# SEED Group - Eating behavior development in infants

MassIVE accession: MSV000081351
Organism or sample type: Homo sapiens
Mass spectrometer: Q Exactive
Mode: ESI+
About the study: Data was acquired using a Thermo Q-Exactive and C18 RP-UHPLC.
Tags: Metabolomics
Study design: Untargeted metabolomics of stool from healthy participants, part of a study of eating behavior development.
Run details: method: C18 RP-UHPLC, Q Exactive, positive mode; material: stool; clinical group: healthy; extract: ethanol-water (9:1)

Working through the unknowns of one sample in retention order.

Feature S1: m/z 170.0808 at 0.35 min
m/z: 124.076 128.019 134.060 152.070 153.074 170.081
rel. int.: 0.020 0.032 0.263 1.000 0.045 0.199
annotation: - - [C8H8NO+ (loss of 2 H2O)] [C8H10NO2+ (loss of H2O)] - [C8H12NO3+ precursor]
Annotation: Likely pyridoxine, Cc1ncc(CO)c(CO)c1O (C8H11NO3, [M+H]+). Likely class: Pyridines and derivatives. (p = 0.79).
Possible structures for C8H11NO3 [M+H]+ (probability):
- pyridoxine, Cc1ncc(CO)c(CO)c1O: 79%
- none of these: 21%

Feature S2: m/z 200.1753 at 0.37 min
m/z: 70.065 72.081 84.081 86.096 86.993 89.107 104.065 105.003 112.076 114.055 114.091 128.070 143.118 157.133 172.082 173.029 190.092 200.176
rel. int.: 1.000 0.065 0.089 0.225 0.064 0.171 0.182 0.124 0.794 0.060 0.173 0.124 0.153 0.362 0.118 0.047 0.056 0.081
annotation: [C4H8N+] [C4H10N+] [C5H10N+] [C5H12N+] - [C4H13N2+] - - [C6H10NO+ (loss of C4H12N2)] - [C6H12NO+ (loss of C4H10N2)] - [C7H15N2O+ (loss of C3H7N)] [C8H17N2O+ (loss of C2H5N)] - - - [C10H22N3O+ precursor]
Annotation: Tentative composition C10H22N3O+. (p = 0.78)

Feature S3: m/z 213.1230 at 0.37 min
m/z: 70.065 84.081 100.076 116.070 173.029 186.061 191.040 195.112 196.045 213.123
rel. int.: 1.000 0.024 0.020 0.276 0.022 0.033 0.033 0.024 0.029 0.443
annotation: [C4H8N+] - - [C5H10NO2+ (loss of C5H7NO)] - - - - - [C10H17N2O3+ precursor]
Annotation: Likely Pro-Pro, O=C(O)C1CCCN1C(=O)C1CCCN1 or a close isomer (C10H16N2O3, [M+H]+). Likely class: Carboxylic acids and derivatives. (p = 0.73).
Possible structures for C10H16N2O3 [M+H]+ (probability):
- Pro-Pro, O=C(O)C1CCCN1C(=O)C1CCCN1: 73%
- none of these: 27%

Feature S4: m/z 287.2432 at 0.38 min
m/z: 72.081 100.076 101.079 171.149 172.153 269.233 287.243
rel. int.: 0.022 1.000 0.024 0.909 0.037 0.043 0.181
annotation: - [C5H10NO+ from *CCCNC(C)=O] - [C9H19N2O+ from *CCCCNCCCNC(C)=O] - [C14H29N4O+ (loss of H2O)] [C14H31N4O2+ precursor]
Annotation: Likely N1,N12-Diacetylspermine, CC(=O)NCCCNCCCCNCCCNC(C)=O (C14H30N4O2, [M+H]+). Likely class: Carboximidic acids and derivatives. (p = 0.73).
Possible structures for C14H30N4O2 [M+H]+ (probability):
- N1,N12-Diacetylspermine, CC(=O)NCCCNCCCCNCCCNC(C)=O: 73%
- none of these: 27%

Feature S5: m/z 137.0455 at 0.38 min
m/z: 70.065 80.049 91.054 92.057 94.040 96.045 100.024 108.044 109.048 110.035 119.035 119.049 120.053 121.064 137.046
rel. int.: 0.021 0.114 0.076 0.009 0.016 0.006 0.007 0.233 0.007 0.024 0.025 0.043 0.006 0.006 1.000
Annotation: The ion is C5H5N4O+. A better scan would help confirm this.

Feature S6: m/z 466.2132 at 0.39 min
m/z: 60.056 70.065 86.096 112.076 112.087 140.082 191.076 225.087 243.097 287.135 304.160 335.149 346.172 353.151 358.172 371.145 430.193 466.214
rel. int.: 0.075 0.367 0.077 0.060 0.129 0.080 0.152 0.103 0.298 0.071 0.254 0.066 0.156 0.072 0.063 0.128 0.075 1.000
annotation: - [C4H8N+] [C5H12N+] [C6H10NO+] [C5H10N3+] [C6H10N3O+] - [C10H13N2O4+] [C10H15N2O5+] - [C11H22N5O5+] [C16H21N3O5+•] - - - [C16H23N2O8+ (loss of CH9N3O2)] [C17H28N5O8+ (loss of 2 H2O)] [C17H32N5O10+ precursor]
Annotation: Likely formula C17H31N5O10 ([M+H]+, ion C17H32N5O10+). Likely class: Carboxylic acids and derivatives. (p = 0.85).
Possible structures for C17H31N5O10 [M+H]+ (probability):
- N=C(N)NCCCC(NCC(=O)C(O)C(O)C(O)CO)C(=O)NC(CCC(=O)O)C(=O)O (in silico): 10%
- NC(N)=NCCCC(NCC1(O)OCC(O)C(O)C1O)C(=O)NC(CCC(=O)O)C(=O)O (in silico): 7%
- none of these: 83%

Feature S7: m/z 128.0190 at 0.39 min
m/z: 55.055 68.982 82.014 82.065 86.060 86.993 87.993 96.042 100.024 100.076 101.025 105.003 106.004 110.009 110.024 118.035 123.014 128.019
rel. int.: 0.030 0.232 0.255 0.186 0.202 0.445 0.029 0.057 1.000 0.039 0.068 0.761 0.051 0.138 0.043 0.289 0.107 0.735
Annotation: Likely magnesium adduct ion: MgC3H6NO3+. (p = 0.73)

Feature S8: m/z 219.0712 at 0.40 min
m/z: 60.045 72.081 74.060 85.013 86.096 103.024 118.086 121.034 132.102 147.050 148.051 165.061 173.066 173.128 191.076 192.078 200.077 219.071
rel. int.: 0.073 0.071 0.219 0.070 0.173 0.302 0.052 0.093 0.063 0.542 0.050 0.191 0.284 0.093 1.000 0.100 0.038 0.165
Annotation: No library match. No formula scored well. Neutral losses: CO to 191.076, CH2O2 to 173.066. Small ions: 60.045 C2H6NO+.

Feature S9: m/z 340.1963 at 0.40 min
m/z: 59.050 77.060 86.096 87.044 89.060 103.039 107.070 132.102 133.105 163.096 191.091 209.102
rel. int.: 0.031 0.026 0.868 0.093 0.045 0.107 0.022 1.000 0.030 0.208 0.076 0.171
annotation: - - [C5H12N+] [C4H7O2+] [C4H9O2+] [C4H7O3+] - [C6H14NO2+] - [C7H15O4+] [C8H15O5+] [C8H17O6+]
Annotation: Tentative composition C14H30NO8+. (p = 0.66)

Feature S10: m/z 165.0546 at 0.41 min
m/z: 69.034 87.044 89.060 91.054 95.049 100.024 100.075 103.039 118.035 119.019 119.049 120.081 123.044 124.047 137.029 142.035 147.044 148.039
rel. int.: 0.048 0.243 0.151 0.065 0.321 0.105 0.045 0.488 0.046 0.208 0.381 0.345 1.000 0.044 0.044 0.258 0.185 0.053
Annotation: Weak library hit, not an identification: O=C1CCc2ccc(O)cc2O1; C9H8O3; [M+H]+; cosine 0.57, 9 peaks. Ranked ion formulas (unconfirmed): C9H9O3+, score 0.95. Assuming C9H9O3+: fragment formulas: 147.044 C9H7O2+, 123.044 C7H7O2+, 119.049 C8H7O+, 95.049 C6H7O+, 91.054 C7H7+, 69.034 C4H5O+. Neutral losses: H2O to 147.044, C2H2O to 123.044, CH2O2 to 119.049.

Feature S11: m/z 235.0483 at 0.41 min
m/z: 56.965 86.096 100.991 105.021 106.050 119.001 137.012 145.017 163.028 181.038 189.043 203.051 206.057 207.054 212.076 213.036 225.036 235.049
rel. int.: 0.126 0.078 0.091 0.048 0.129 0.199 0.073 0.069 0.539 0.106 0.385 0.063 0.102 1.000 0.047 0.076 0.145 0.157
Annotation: Likely metal adduct ion. A better scan would help confirm this. (p = 0.88)

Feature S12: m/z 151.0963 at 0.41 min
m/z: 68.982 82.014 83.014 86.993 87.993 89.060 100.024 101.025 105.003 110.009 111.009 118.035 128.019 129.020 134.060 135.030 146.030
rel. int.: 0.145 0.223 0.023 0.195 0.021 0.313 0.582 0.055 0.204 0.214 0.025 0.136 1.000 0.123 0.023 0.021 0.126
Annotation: The ion is C6H15O4+. Some main peaks are unassigned, so the spectrum may be mixed.

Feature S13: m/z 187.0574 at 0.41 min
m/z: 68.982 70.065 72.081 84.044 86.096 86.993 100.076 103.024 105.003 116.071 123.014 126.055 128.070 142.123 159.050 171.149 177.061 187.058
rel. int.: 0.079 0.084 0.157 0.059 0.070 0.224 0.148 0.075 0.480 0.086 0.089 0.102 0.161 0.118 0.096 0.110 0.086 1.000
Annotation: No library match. No formula scored well. Small ions: 84.044 C4H6NO+.

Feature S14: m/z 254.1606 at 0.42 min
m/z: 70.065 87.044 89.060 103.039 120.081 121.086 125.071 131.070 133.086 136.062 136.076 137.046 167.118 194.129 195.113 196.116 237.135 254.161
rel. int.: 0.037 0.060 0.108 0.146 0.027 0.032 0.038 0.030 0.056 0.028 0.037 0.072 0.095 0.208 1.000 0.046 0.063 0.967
annotation: - [C4H7O2+] - - - - - - - - - [C5H5N4O+] [C9H15N2O+ (loss of C2H5N3O)] [C10H16N3O+ (loss of CH4N2O)] [C10H15N2O2+ (loss of CH5N3)] - [C11H17N4O2+ (loss of NH3)] [C11H20N5O2+ precursor]
Annotation: Tentatively Verpacamide A, NC(N)=NCCCC1NC(=O)C2CCCN2C1=O or a related isomer (C11H19N5O2, [M+H]+). Likely class: Carboxylic acids and derivatives. (p = 0.57).
Possible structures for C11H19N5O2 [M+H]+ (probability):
- Verpacamide A, NC(N)=NCCCC1NC(=O)C2CCCN2C1=O: 57%
- none of these: 43%

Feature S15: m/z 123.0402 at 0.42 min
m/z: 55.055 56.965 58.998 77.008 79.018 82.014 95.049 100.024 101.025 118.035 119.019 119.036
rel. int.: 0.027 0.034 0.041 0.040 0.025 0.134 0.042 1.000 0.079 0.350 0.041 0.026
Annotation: Likely magnesium adduct ion: MgC4H7N2O+. (p = 0.82)

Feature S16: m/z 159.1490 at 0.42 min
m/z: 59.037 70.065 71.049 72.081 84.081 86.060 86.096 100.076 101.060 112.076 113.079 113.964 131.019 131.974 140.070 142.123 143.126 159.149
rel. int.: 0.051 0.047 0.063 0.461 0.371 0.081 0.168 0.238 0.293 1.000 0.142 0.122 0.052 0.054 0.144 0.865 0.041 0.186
annotation: - [C4H8N+ (loss of C4H11NO)] [C4H7O+ (loss of C4H12N2)] [C4H10N+ (loss of C4H9NO)] [C5H10N+ (loss of C3H9NO)] [C4H8NO+ (loss of C4H11N)] [C5H12N+ (loss of C3H7NO)] [C5H10NO+ (loss of C3H9N)] - - - - - - - [C8H16NO+ (loss of NH3)] - [C8H19N2O+ precursor]
Annotation: Likely formula C8H18N2O ([M+H]+, ion C8H19N2O+). (p = 0.83)

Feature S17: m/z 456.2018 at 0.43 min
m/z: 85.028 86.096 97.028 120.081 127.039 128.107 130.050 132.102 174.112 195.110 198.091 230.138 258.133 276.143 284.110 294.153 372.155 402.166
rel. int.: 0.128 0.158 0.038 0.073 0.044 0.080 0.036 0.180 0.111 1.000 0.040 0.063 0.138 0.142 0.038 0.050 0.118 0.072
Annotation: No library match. Ranked ion formulas (unconfirmed): C25H30NO7+, score 0.62. Assuming C25H30NO7+: main product ions: 276.143 C12H22NO6+, 258.133 C12H20NO5+, 230.138 C11H20NO4+, 174.112 C8H16NO3+, 132.102 C6H14NO2+, 128.107 C7H14NO+, 127.039 C6H7O3+, 120.081 C8H10N+, 86.096 C5H12N+, 85.028 C4H5O2+.

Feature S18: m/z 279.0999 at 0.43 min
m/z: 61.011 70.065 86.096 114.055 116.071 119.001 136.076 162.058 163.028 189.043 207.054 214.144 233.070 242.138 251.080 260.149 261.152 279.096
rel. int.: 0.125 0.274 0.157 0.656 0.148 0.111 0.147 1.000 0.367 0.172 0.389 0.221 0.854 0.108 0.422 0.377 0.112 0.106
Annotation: Tentative composition C10H19N2O5S+.

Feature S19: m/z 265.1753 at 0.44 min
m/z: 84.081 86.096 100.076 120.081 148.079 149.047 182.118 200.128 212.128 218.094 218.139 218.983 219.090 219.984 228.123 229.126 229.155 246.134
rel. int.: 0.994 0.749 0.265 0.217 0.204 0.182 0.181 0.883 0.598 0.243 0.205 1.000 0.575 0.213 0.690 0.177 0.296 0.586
annotation: [C5H10N+] [C5H12N+] [C5H10NO+] [C8H10N+] - - [C10H16NO2+ (loss of CH9NO3)] [C10H18NO3+ (loss of CH7NO2)] [C11H18NO3+ (loss of 2 H2O + NH3)] - [C10H20NO4+ (loss of CH5NO)] - - - - - [C11H21N2O3+ (loss of 2 H2O)] -
Annotation: Likely formula C11H24N2O5 ([M+H]+, ion C11H25N2O5+). (p = 0.87).
Possible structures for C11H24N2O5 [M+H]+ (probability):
- NCCCCCNCC(=O)C(O)C(O)C(O)CO (in silico): 11%
- NCCCCCNC(C=O)C(O)C(O)C(O)CO (in silico): 3%
- none of these: 86%

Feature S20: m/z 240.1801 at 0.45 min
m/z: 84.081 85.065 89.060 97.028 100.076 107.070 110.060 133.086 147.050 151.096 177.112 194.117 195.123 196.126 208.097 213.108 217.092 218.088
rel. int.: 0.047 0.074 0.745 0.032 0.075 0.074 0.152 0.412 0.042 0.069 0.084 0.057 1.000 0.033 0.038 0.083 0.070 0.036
annotation: - [C5H9O+] [C4H9O2+] - - [C4H11O3+ from *OCCOCCO] - - - [C6H15O4+ from *OCCOCCOCCO] [C8H17O4+ (loss of C2H9NO)] - [C8H19O5+ (loss of C2H7N)] - - - - -
Annotation: Likely 3,6,9,12-Tetraoxatetradecan-1-ol, CCOCCOCCOCCOCCO (C10H22O5, [M+NH4]+). Likely class: Organooxygen compounds. (p = 0.70).
Possible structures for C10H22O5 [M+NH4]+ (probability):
- 3,6,9,12-Tetraoxatetradecan-1-ol, CCOCCOCCOCCOCCO: 70%
- none of these: 30%

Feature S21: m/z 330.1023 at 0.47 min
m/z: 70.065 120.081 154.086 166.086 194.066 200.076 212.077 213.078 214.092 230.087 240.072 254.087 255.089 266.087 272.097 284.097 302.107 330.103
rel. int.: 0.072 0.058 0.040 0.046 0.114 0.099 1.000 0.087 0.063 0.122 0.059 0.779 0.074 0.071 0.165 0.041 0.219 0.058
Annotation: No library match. No formula scored well. Neutral losses: CO to 302.107. Small ions: 120.081 C8H10N+, 70.065 C4H8N+.

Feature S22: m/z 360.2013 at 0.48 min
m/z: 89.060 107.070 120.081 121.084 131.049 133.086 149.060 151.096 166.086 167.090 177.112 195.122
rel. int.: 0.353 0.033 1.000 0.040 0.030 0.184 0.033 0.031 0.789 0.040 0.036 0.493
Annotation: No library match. Ranked ion formulas (unconfirmed): C17H30NO7+, score 0.87. Assuming C17H30NO7+: main product ions: 195.122 C8H19O5+, 166.086 C9H12NO2+, 89.060 C4H9O2+.

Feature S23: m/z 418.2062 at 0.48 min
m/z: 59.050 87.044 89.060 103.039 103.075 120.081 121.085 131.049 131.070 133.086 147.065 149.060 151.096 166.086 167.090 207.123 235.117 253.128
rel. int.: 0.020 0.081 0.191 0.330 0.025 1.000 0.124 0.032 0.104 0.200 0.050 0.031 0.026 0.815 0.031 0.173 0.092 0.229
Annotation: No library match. Ranked ion formulas (unconfirmed): C19H32NO9+, score 0.85. The first would be C19H28O9 as [M+NH4]+. Assuming C19H32NO9+: fragment formulas: 253.128 C10H21O7+, 235.117 C10H19O6+, 207.123 C9H19O5+, 166.086 C9H12NO2+, 147.065 C6H11O4+, 131.070 C6H11O3+, 103.039 C4H7O3+, 89.060 C4H9O2+, 87.044 C4H7O2+.

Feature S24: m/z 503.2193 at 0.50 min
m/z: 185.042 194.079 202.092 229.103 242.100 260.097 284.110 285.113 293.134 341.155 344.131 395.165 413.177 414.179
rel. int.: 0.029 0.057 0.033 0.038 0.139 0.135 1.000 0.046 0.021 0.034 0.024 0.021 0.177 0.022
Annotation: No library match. Ranked ion formulas (unconfirmed): C20H36N2NaO11+, score 0.23.

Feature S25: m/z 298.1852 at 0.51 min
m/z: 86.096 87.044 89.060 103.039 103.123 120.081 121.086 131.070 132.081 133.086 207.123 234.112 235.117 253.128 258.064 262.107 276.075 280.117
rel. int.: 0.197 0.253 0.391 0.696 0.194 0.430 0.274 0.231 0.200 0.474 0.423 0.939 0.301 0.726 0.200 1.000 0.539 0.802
annotation: - [C4H7O2+] [C4H9O2+] [C4H7O3+] - - [C5H13O3+] [C6H11O3+] - - [C9H19O5+ (loss of C3H9NO2)] - - [C10H21O7+ (loss of C2H7N)] - - - -
Annotation: The ion is C12H28NO7+. A better scan would help confirm this. (p = 0.98)
